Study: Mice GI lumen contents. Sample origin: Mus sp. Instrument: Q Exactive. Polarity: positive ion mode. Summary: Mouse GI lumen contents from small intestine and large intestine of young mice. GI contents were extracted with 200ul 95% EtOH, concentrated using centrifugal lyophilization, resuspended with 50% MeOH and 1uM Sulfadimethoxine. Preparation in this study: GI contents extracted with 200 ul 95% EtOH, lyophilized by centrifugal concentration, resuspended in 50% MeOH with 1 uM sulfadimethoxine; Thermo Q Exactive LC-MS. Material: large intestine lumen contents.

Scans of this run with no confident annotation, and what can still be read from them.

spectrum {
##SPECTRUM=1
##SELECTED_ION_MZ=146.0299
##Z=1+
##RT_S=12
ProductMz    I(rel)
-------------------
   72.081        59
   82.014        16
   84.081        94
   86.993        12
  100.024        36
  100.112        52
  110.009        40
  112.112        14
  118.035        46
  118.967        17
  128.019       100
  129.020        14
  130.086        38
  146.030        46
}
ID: Likely magnesium adduct ion: MgC3H8NO4+.

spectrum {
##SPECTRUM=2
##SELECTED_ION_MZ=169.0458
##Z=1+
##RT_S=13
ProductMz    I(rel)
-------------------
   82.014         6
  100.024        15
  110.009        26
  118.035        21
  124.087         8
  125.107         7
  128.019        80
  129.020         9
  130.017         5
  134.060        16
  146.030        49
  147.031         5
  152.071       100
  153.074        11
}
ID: No formula scored well. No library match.

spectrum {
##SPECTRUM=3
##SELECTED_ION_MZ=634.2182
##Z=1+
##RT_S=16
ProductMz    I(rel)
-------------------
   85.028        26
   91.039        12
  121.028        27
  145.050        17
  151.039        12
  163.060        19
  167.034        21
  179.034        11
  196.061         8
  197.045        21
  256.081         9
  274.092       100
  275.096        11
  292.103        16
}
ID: C23H40NO19+; most likely C23H39NO19 as [M+H]+. No structure assigned.
Structure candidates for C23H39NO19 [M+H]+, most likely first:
  Glycan 3'-Sialyllactose, CC(=O)NC1C(O)CC(OC2C(O)C(CO)OC(OC3C(CO)OC(O)C(O)C3O)C2O)(C(=O)O)OC1C(O)C(O)CO 30%
  Glycan 6'-Sialyllactose, CC(=O)NC1C(O)CC(OCC2OC(OC3C(CO)OC(O)C(O)C3O)C(O)C(O)C2O)(C(=O)O)OC1C(O)C(O)CO 15%
  3'-Sialyllactose, CC(=O)NC1C(O)CC(OC2C(O)C(CO)OC(OC(C(O)CO)C(O)C(O)C=O)C2O)(C(=O)O)OC1C(O)C(O)CO 9%
  CC(=O)NC1C(O)CC(OCC2OC(OC(C(O)CO)C(O)C(O)C=O)C(O)C(O)C2O)(C(=O)O)OC1C(O)C(O)CO 6%
  CC(=O)NC1C(O)CC(OC2C(O)C(CO)OC(OC3C(O)C(O)OC(CO)C3O)C2O)(C(=O)O)OC1C(O)C(O)CO 4%
  none of these 36%
Peak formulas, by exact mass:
  m/z 85.028 C4H5O2+
  m/z 91.039 C3H7O3+
  m/z 121.028 C7H5O2+
  m/z 145.050 C6H9O4+
  m/z 151.039 C8H7O3+
  m/z 163.060 C6H11O5+
  m/z 167.034 C8H7O4+
  m/z 179.034 C9H7O4+
  m/z 196.061 C9H10NO4+
  m/z 197.045 C9H9O5+
  m/z 256.081 C11H14NO6+
  m/z 274.092 C11H16NO7+
  m/z 292.103 C11H18NO8+

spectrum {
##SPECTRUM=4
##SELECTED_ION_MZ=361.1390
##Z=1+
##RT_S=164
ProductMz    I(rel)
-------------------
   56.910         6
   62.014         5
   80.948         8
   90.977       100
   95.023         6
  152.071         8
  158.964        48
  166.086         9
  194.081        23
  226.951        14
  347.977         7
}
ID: Ion formula C18H21N2O6+; adduct and structure open. A better scan would help confirm this. Some main peaks are unassigned, so the spectrum may be mixed.

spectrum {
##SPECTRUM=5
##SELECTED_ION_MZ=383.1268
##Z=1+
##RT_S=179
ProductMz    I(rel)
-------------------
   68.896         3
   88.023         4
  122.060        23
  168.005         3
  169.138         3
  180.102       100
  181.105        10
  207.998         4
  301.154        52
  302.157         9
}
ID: By mass alone: 122.060 C7H8NO+. Formula candidates: C17H23N2O6S+ 0.40. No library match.

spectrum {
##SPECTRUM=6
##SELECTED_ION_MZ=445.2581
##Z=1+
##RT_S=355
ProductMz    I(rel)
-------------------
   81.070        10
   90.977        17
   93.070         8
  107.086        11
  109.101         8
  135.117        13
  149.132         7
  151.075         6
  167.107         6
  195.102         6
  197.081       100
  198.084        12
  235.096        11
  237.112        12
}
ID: Tentative composition C26H37O6+.
Peak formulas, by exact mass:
  m/z 81.070 C6H9+
  m/z 93.070 C7H9+
  m/z 107.086 C8H11+
  m/z 109.101 C8H13+
  m/z 135.117 C10H15+
  m/z 149.132 C11H17+
  m/z 151.075 C9H11O2+
  m/z 167.107 C10H15O2+
  m/z 195.102 C11H15O3+
  m/z 197.081 C10H13O4+
  m/z 235.096 C13H15O4+
  m/z 237.112 C13H17O4+

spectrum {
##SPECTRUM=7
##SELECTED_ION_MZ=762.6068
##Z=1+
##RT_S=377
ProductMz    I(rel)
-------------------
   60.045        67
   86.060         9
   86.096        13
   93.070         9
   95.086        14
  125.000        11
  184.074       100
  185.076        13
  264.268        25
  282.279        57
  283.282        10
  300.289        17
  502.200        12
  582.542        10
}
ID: Neutral losses: C6H12O6 to 582.542. By mass alone: 95.086 C7H11+, 93.070 C7H9+, 86.096 C5H12N+, 86.060 C4H8NO+, 60.045 C2H6NO+. No formula scored well. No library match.

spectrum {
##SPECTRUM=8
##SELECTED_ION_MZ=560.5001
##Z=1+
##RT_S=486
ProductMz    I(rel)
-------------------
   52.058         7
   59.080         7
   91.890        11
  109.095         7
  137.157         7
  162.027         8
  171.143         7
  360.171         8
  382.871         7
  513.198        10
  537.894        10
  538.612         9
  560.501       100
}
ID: Ion formula C34H67NNaO3+; adduct and structure open. Another ion of the same compound would help confirm this.

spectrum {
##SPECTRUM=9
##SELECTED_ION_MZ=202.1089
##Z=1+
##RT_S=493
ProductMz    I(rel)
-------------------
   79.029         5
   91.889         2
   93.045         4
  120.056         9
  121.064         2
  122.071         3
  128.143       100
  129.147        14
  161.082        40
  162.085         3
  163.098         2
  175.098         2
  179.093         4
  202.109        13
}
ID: Ion formula C10H12N5+; adduct and structure open. Some main peaks are unassigned, so the spectrum may be mixed.

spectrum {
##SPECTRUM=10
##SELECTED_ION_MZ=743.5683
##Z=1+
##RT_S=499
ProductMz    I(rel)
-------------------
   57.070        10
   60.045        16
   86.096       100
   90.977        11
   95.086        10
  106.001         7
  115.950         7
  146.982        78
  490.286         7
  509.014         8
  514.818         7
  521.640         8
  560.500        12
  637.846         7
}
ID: By mass alone: 95.086 C7H11+, 86.096 C5H12N+, 60.045 C2H6NO+, 57.070 C4H9+. Commonly read as 86.096 (leucine or isoleucine immonium), though other structures fit. No formula scored well. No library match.
